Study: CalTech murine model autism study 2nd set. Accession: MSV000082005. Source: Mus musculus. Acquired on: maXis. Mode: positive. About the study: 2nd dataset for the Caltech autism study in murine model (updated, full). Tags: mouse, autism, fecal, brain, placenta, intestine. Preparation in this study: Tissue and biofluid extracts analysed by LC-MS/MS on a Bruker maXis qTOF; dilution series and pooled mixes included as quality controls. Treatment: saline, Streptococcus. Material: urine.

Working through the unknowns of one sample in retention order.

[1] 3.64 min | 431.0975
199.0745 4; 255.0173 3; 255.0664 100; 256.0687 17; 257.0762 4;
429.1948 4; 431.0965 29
Precursor loses C6H8O6 to 255.0664. Ion C21H19O10+, likely [M+H]+ of C21H18O10; structure open. A better scan would help confirm this. Confidence 0.72.
Possible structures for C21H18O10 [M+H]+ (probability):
  daidzein-7-o-glucuronide, O=C(O)C1OC(Oc2ccc3c(=O)c(-c4ccc(O)cc4)coc3c2)C(O)C(O)C1O (0.33)
  Daidzein 4'-O-glucuronide, O=C(O)C1OC(Oc2ccc(-c3coc4cc(O)ccc4c3=O)cc2)C(O)C(O)C1O (0.04)
  something else (0.63)

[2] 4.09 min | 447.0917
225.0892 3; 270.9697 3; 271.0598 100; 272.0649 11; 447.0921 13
Precursor loses C6H8O6 to 271.0598. Tentative composition C21H19O11+. A better scan would help confirm this. Confidence 0.54.

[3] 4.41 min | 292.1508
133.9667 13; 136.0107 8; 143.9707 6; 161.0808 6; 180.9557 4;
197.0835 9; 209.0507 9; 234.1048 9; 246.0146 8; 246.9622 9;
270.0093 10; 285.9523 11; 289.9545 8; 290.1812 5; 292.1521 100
Composition C14H23NNaO4+; not identified further. Another ion of the same compound would help confirm this.
